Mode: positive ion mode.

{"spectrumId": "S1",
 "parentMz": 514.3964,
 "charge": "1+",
 "ions": [[85.1017, 20, "C6H13+"], [87.0446, 8, "C4H7O2+"], [89.0603, 100, "C4H9O2+"], [95.0860, 5, "C7H11+"], [117.0913, 7, "C6H13O2+"], [125.0963, 5, "C8H13O+"], [133.0860, 57], [177.1122, 19, "C8H17O4+"], [215.2038, 7], [497.3695, 7, "C25H53O9+ (NH3 lost)"]]}
Result: Tentatively CCCCCCCCCOCCOCCOCCOCCOCCOCCOCCOCCO (C25H52O9, [M+NH4]+). Class: Organooxygen compounds. Estimated probability 0.62. RT = 303 s.
Structure candidates for C25H52O9 [M+NH4]+, most likely first: CCCCCCCCCOCCOCCOCCOCCOCCOCCOCCOCCO, p=62% | none of these, p=38%

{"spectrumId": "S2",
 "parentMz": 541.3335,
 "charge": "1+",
 "ions": [[89.0602, 63, "C4H9O2+"], [97.1017, 67, "C7H13+"], [109.1016, 76, "C8H13+"], [125.0963, 100, "C8H13O+"], [157.1223, 65, "C9H17O2+"], [189.1121, 87, "C9H17O4+"], [227.1275, 67, "C12H19O4+"], [369.2272, 56, "C20H33O6+ (C7H17NaO3 lost)"], [399.2377, 39], [541.3359, 42, "C27H50NaO9+ (precursor)"]]}
Result: Ion formula probably C27H50NaO9+. The call may need more than this one scan. Estimated probability 0.57. RT = 304 s.
Structure candidates for C27H50O9 [M+Na]+, most likely first: CCCCCCCCC(CC(=O)O)OC(=O)CC(CCCCCCC)OC1OC(C)C(O)C(O)C1O (in silico), p=8% | CCCCCCCC(CC(=O)OC)OC(=O)CC(CCCCCCC)OC1OC(C)C(O)C(O)C1O (in silico), p=3% | none of these, p=89%

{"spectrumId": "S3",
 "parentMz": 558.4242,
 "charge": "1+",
 "ions": [[85.1017, 19, "C6H13+"], [87.0446, 10, "C4H7O2+"], [89.0602, 100, "C4H9O2+"], [95.0860, 9, "C7H11+"], [117.0912, 9, "C6H13O2+"], [125.0962, 9, "C8H13O+"], [133.0860, 53], [177.1120, 20, "C8H17O4+"], [227.1273, 11, "C12H19O4+"], [306.2792, 11, "C20H36NO+"]]}
Result: Tentatively CCCCCCCCCOCCOCCOCCOCCOCCOCCOCCOCCOCCO (C27H56O10, [M+NH4]+). Class: Organooxygen compounds. Estimated probability 0.65. RT = 304 s.
Structure candidates for C27H56O10 [M+NH4]+, most likely first: CCCCCCCCCOCCOCCOCCOCCOCCOCCOCCOCCOCCO, p=65% | none of these, p=35%

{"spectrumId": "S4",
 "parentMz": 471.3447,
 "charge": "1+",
 "ions": [[81.0705, 13, "C6H9+"], [85.1018, 25, "C6H13+"], [89.0603, 100], [95.0860, 18, "C7H11+"], [107.0859, 15, "C8H11+"], [109.1028, 13], [133.0861, 62], [177.1122, 24], [453.3392, 24, "C30H45O3+ (H2O lost)"], [471.3512, 17, "C30H47O4+ (precursor)"]]}
Result: Ion formula probably C30H47O4+. Estimated probability 0.56. RT = 304 s

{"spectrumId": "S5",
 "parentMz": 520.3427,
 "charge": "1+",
 "ions": [[86.0970, 14, "C5H12N+"], [89.0603, 3], [95.0860, 3], [104.1074, 40, "C5H14NO+"], [125.0000, 7, "C2H6O4P+"], [149.0597, 14, "C9H9O2+"], [184.0734, 100, "C5H15NO4P+"], [185.0770, 6], [502.3293, 3], [520.3476, 18]]}
Result: Likely formula C26H50NO7P ([M+H]+, ion C26H51NO7P+). Class: Glycerophospholipids. Estimated probability 0.93. RT = 304 s

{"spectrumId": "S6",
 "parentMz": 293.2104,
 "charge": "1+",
 "ions": [[81.0705, 15, "C6H9+"], [89.0602, 12], [95.0506, 12], [95.0860, 17, "C7H11+ (C11H18O3 lost)"], [109.1015, 12, "C8H13+ (C10H16O3 lost)"], [151.1137, 15], [165.1275, 15, "C11H17O+ (C7H12O2 lost)"], [275.2002, 14, "C18H27O2+ (H2O lost)"], [277.2206, 24], [293.2108, 100, "C18H29O3+ (precursor)"]]}
Result: The ion is C18H29O3+. Class: Fatty Acyls. Estimated probability 1.00. RT = 305 s

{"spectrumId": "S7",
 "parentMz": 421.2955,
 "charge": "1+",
 "ions": [[81.0705, 28, "C6H9+"], [83.0861, 25, "C6H11+"], [95.0860, 39, "C7H11+"], [97.1016, 18, "C7H13+"], [109.1015, 29, "C8H13+"], [123.1170, 13, "C9H15+"], [147.0441, 100, "C9H7O2+"], [148.0473, 11], [165.0546, 9, "C9H9O3+"], [257.2474, 8, "C16H33O2+ (C9H8O3 lost)"]]}
Result: Tentatively O=C(C=Cc1ccc(O)cc1)OC(CCCCCCO)CCCCCCCCCO or a related isomer (C25H40O5, [M+H]+). Estimated probability 0.51. RT = 305 s.
Structure candidates for C25H40O5 [M+H]+, most likely first: O=C(C=Cc1ccc(O)cc1)OC(CCCCCCO)CCCCCCCCCO, p=32% | none of these, p=68%

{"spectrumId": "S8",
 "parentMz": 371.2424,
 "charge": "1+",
 "ions": [[83.0861, 29, "C6H11+"], [97.1016, 85, "C7H13+"], [107.0859, 24, "C8H11+"], [109.1015, 31, "C8H13+"], [125.0963, 100, "C8H13O+"], [127.1119, 55, "C8H15O+"], [189.1121, 74, "C9H17O4+ (C11H18O2 lost)"], [227.1274, 26, "C12H19O4+ (C8H16O2 lost)"], [268.2634, 30], [371.2425, 96, "C20H35O6+ (precursor)"]]}
Result: Likely formula C20H34O6 ([M+H]+, ion C20H35O6+). Estimated probability 0.82. RT = 305 s

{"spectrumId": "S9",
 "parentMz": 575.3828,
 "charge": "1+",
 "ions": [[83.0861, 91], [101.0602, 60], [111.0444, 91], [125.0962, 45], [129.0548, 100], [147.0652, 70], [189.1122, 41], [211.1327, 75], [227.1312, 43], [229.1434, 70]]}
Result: Small ions: 129.0548 C6H9O3+, 125.0962 C8H13O+, 111.0444 C6H7O2+, 101.0602 C5H9O2+, 83.0861 C6H11+. No confident formula. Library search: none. RT = 305 s

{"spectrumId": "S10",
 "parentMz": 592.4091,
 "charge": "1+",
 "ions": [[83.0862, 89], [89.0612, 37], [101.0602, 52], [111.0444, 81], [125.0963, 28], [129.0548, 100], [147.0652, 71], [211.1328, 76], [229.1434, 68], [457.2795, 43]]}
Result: Small ions: 129.0548 C6H9O3+, 125.0963 C8H13O+, 111.0444 C6H7O2+, 101.0602 C5H9O2+, 83.0862 C6H11+. No confident formula. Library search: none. RT = 306 s

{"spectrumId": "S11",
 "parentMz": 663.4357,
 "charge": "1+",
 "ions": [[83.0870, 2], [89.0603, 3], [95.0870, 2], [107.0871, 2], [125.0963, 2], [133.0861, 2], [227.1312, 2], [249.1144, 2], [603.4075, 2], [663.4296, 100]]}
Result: Small ions: 125.0963 C8H13O+, 89.0603 C4H9O2+. Possible markers: 89.0603 (polyethylene glycol unit). No confident formula. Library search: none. RT = 306 s

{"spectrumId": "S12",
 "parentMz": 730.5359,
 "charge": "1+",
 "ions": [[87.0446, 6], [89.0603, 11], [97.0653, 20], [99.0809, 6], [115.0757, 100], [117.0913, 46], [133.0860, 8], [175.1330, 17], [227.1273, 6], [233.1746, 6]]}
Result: Small ions: 117.0913 C6H13O2+, 115.0757 C6H11O2+, 99.0809 C6H11O+, 97.0653 C6H9O+, 89.0603 C4H9O2+, 87.0446 C4H7O2+. Ranked ion formulas (unconfirmed): C40H77NO8P+ 0.42. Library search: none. RT = 306 s

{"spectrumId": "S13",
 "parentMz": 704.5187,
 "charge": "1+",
 "ions": [[81.0705, 5, "C6H9+"], [83.0862, 11, "C6H11+"], [85.1017, 37, "C6H13+"], [87.0446, 13, "C4H7O2+"], [89.0602, 100, "C4H9O2+"], [117.0913, 11, "C6H13O2+"], [133.0860, 67], [141.1638, 5, "C10H21+"], [177.1122, 23, "C8H17O4+"], [227.1274, 6, "C12H19O4+"]]}
Result: Likely formula C34H70O13 ([M+NH4]+, ion C34H74NO13+). Class: Organooxygen compounds. This scan alone may not settle the call. Estimated probability 0.85. RT = 306 s.
Structure candidates for C34H70O13 [M+NH4]+, most likely first: CCCCCCCCCCOCCOCCOCCOCCOCCOCCOCCOCCOCCOCCOCCOCCO, p=43% | none of these, p=57%

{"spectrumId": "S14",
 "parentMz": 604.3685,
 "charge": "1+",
 "ions": [[89.0602, 30, "C4H9O2+"], [97.1016, 31, "C7H13+"], [109.1015, 25, "C8H13+"], [125.0963, 52, "C8H13O+"], [133.0860, 22], [189.1121, 51, "C9H17O4+"], [227.1276, 100, "C12H19O4+"], [397.2215, 28, "C21H33O7+"], [399.2376, 49, "C21H35O7+"], [415.2322, 23, "C21H35O8+ (C9H19NO3 lost)"]]}
Result: Ion formula probably C30H54NO11+. RT = 306 s

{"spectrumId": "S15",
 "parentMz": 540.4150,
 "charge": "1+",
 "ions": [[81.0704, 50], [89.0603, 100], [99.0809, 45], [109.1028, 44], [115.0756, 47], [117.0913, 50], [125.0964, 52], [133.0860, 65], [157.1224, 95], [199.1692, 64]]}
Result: Small ions: 157.1224 C9H17O2+, 125.0964 C8H13O+, 117.0913 C6H13O2+, 115.0756 C6H11O2+, 99.0809 C6H11O+, 89.0603 C4H9O2+, 81.0704 C6H9+. Possible markers: 89.0603 (polyethylene glycol unit). No confident formula. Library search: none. RT = 307 s

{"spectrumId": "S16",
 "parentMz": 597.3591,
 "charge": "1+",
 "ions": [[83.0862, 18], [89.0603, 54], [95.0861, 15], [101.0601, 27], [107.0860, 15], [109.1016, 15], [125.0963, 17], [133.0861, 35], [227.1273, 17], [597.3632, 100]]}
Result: Small ions: 125.0963 C8H13O+, 109.1016 C8H13+, 107.0860 C8H11+, 101.0601 C5H9O2+, 95.0861 C7H11+, 89.0603 C4H9O2+, 83.0862 C6H11+. Possible markers: 89.0603 (polyethylene glycol unit). No confident formula. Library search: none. RT = 307 s

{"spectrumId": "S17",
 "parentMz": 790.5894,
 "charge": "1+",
 "ions": [[89.0602, 4, "C4H9O2+ from *COC(C)CO"], [99.0809, 6, "C6H11O+"], [101.0965, 5, "C6H13O+"], [115.0757, 17, "C6H11O2+"], [117.0913, 100, "C6H13O2+"], [118.0946, 7], [175.1329, 41, "C9H19O3+"], [176.1362, 4], [233.1746, 14, "C12H25O4+"], [447.3468, 4]]}
Result: [M+NH4]+ of C39H80O14, probably CC(O)COC(C)COC(C)COC(C)COC(C)COC(C)COC(C)COC(C)COC(C)COC(C)COC(C)COC(C)COC(C)CO. Class: Organooxygen compounds. Estimated probability 0.75. RT = 307 s.
Structure candidates for C39H80O14 [M+NH4]+, most likely first: CC(O)COC(C)COC(C)COC(C)COC(C)COC(C)COC(C)COC(C)COC(C)COC(C)COC(C)COC(C)COC(C)CO, p=75% | none of these, p=25%

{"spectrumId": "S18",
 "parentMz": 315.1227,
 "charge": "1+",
 "ions": [[105.0338, 19, "C7H5O+"], [141.1273, 2], [149.0597, 100, "C9H9O2+ (C9H10O3 lost)"], [150.0630, 12], [187.1117, 47, "C13H15O+ (C5H4O4 lost)"], [188.1150, 8], [199.1115, 4], [213.1272, 3], [227.1429, 3], [269.1896, 4]]}
Result: Tentatively Diethylene glycol dibenzoate, O=C(OCCOCCOC(=O)c1ccccc1)c1ccccc1 (C18H18O5, [M+H]+). Estimated probability 0.66. RT = 308 s.
Structure candidates for C18H18O5 [M+H]+, most likely first: Diethylene glycol dibenzoate, O=C(OCCOCCOC(=O)c1ccccc1)c1ccccc1, p=66% | none of these, p=34%

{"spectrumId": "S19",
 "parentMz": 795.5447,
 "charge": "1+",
 "ions": [[89.0602, 1, "C4H9O2+"], [133.0876, 1], [795.5438, 100, "C39H80NaO14+ (precursor)"]]}
Result: Tentatively CC(O)COC(C)COC(C)COC(C)COC(C)COC(C)COC(C)COC(C)COC(C)COC(C)COC(C)COC(C)COC(C)CO (C39H80O14, [M+Na]+). Class: Organooxygen compounds. This ion alone may not settle the call. Estimated probability 0.59. RT = 308 s

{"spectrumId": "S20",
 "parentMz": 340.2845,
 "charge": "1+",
 "ions": [[81.0704, 13, "C6H9+"], [95.0859, 11, "C7H11+"], [109.1015, 8, "C8H13+"], [121.1013, 7, "C9H13+"], [135.1169, 7, "C10H15+"], [141.1273, 8, "C9H17O+ (C11H21NO2 lost)"], [153.1273, 9, "C10H17O+ (C10H21NO2 lost)"], [322.2737, 100, "C20H36NO2+ (H2O lost)"], [323.2759, 23], [340.2844, 57, "C20H38NO3+ (precursor)"]]}
Result: Likely the lipid NAE 18:2;O (C20H37NO3, [M+H]+). Estimated probability 0.75. RT = 308 s

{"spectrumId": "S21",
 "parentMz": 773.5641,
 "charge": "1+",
 "ions": [[99.0809, 9, "C6H11O+"], [101.0965, 6, "C6H13O+"], [115.0756, 26, "C6H11O2+"], [117.0913, 100, "C6H13O2+"], [118.0961, 6], [125.0962, 5, "C8H13O+"], [175.1328, 34, "C9H19O3+"], [227.1273, 8, "C12H19O4+"], [233.1744, 9, "C12H25O4+"], [447.3468, 8]]}
Result: Tentatively CC(O)COC(C)COC(C)COC(C)COC(C)COC(C)COC(C)COC(C)COC(C)COC(C)COC(C)COC(C)COC(C)CO (C39H80O14, [M+H]+). Class: Organooxygen compounds. This scan alone may not settle the call. Estimated probability 0.54. RT = 309 s.
Structure candidates for C39H80O14 [M+H]+, most likely first: CC(O)COC(C)COC(C)COC(C)COC(C)COC(C)COC(C)COC(C)COC(C)COC(C)COC(C)COC(C)COC(C)CO, p=54% | none of these, p=46%

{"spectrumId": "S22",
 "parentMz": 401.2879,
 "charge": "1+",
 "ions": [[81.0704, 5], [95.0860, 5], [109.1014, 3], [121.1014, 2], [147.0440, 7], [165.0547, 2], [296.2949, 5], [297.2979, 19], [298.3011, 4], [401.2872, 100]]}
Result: Small ions: 121.1014 C9H13+, 109.1014 C8H13+, 95.0860 C7H11+, 81.0704 C6H9+. No confident formula. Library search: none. RT = 309 s

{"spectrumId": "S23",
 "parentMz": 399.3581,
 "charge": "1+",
 "ions": [[81.0705, 4], [83.0861, 2], [95.0860, 4, "C7H11+"], [109.1015, 3], [147.0441, 5], [185.0962, 9], [187.1118, 37, "C13H15O+"], [283.2056, 5], [296.2947, 100, "C19H38NO+ (C4H9NO2 lost)"], [297.2979, 26]]}
Result: Likely pendecamaine, CCCCCCCCCCCCCCCC(=O)NCCC[N+](C)(C)CC(=O)[O-] or a close isomer (C23H46N2O3, [M+H]+). Class: Carboxylic acids and derivatives. Estimated probability 0.77. RT = 311 s.
Structure candidates for C23H46N2O3 [M+H]+, most likely first: pendecamaine, CCCCCCCCCCCCCCCC(=O)NCCC[N+](C)(C)CC(=O)[O-], p=77% | none of these, p=23%

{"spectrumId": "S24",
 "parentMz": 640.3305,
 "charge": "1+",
 "ions": [[83.0861, 74, "C6H11+"], [101.0602, 38, "C5H9O2+"], [111.0444, 56, "C6H7O2+"], [129.0548, 23, "C6H9O3+"], [149.0234, 100, "C8H5O3+"], [167.0339, 27, "C8H7O4+"], [231.1015, 34, "C14H15O3+"], [359.1486, 24, "C20H23O6+"], [477.2481, 66, "C26H37O8+ (C6H13NO4 lost)"], [478.2518, 24]]}
Result: Ion formula probably C32H50NO12+. Estimated probability 0.68. RT = 311 s.
Structure candidates for C32H46O12 [M+NH4]+, most likely first: O=C(O)CCCCC(=O)OCCCCCCOC(=O)c1ccc(C(=O)OCCCCCCOC(=O)CCCCC(=O)O)cc1 (in silico), p=12% | none of these, p=88%

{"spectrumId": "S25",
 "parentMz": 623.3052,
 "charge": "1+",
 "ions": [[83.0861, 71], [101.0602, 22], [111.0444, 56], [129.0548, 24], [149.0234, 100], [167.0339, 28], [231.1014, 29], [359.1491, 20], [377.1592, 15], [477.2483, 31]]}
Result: Precursor loses C6H10O4 to 477.2483. Small ions: 129.0548 C6H9O3+, 111.0444 C6H7O2+, 101.0602 C5H9O2+, 83.0861 C6H11+. No confident formula. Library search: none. RT = 312 s

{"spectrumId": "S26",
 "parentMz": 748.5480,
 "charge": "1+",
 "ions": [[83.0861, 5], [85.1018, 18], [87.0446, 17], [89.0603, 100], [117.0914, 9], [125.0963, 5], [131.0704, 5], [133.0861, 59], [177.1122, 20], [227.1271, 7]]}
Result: Ranked ion formulas (unconfirmed): C40H79NO9P+ 0.79. The first would be C40H78NO9P as [M+H]+. Under C40H79NO9P+: assigned ions: 227.1271 C12H19O4+, 131.0704 C6H11O3+, 125.0963 C8H13O+, 117.0914 C6H13O2+, 87.0446 C4H7O2+, 85.1018 C6H13+, 83.0861 C6H11+. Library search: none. RT = 312 s

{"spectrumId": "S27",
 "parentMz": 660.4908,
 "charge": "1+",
 "ions": [[83.0861, 4], [85.1018, 19, "C6H13+"], [87.0446, 11, "C4H7O2+"], [89.0603, 100, "C4H9O2+"], [90.0636, 4], [117.0913, 8, "C6H13O2+"], [133.0861, 58], [134.0893, 4], [177.1122, 18, "C8H17O4+"], [221.1377, 4]]}
Result: Tentatively CCCCCCCCCCOCCOCCOCCOCCOCCOCCOCCOCCOCCOCCOCCO or a related isomer (C32H66O12, [M+NH4]+). Class: Organooxygen compounds. Estimated probability 0.58. RT = 313 s.
Structure candidates for C32H66O12 [M+NH4]+, most likely first: CCCCCCCCCCOCCOCCOCCOCCOCCOCCOCCOCCOCCOCCOCCO, p=58% | none of these, p=42%

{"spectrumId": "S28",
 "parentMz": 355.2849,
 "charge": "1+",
 "ions": [[81.0705, 92, "C6H9+"], [83.0861, 33, "C6H11+"], [93.0704, 30, "C7H9+"], [95.0860, 100, "C7H11+"], [109.1015, 71, "C8H13+"], [121.1014, 43, "C9H13+"], [123.1170, 35, "C9H15+"], [133.1013, 31], [245.2263, 54, "C18H29+ (C3H10O4 lost)"], [263.2369, 39, "C18H31O+ (C3H8O3 lost)"]]}
Result: Likely formula C21H38O4 ([M+H]+, ion C21H39O4+). Estimated probability 0.95. RT = 313 s

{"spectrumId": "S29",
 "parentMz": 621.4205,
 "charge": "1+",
 "ions": [[81.0705, 3, "C6H9+"], [83.0861, 6, "C6H11+"], [89.0603, 5, "C4H9O2+"], [95.0869, 3], [107.0860, 3, "C8H11+"], [111.0443, 3, "C6H7O2+"], [133.0862, 4], [149.0233, 5, "C8H5O3+"], [239.1484, 4, "C10H23O6+"], [621.4191, 100, "C30H62NaO11+ (precursor)"]]}
Result: Likely formula C30H62O11 ([M+Na]+, ion C30H62NaO11+). This ion alone may not settle the call. Estimated probability 0.82. RT = 314 s

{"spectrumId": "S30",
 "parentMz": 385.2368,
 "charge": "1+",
 "ions": [[95.0860, 73, "C7H11+"], [159.1168, 100, "C12H15+"], [169.1011, 35, "C13H13+"], [171.1168, 29, "C13H15+"], [173.1325, 73, "C13H17+"], [183.1167, 31, "C14H15+"], [185.1325, 23, "C14H17+"], [211.1480, 27, "C16H19+ (C8H14O4 lost)"], [225.1637, 42, "C17H21+ (C7H12O4 lost)"], [267.2105, 67, "C20H27+ (C4H6O4 lost)"]]}
Result: Tentatively Abiesadine f, CC(C)c1ccc2c(c1)C(O)CC1C(C)(COC(=O)CCC(=O)O)CCCC21C or a related isomer (C24H34O5, [M+H-H2O]+). Estimated probability 0.50. RT = 314 s.
Structure candidates for C24H34O5 [M+H-H2O]+, most likely first: Abiesadine f, CC(C)c1ccc2c(c1)C(O)CC1C(C)(COC(=O)CCC(=O)O)CCCC21C, p=14% | none of these, p=86%

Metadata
Listed for the study as a whole: Homo sapiens, environmental samples
Instrument: Orbitrap (Q-Exactive)
Preparation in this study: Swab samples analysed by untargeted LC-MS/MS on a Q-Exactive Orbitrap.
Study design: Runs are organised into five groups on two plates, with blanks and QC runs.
This injection: material: swab
Accession: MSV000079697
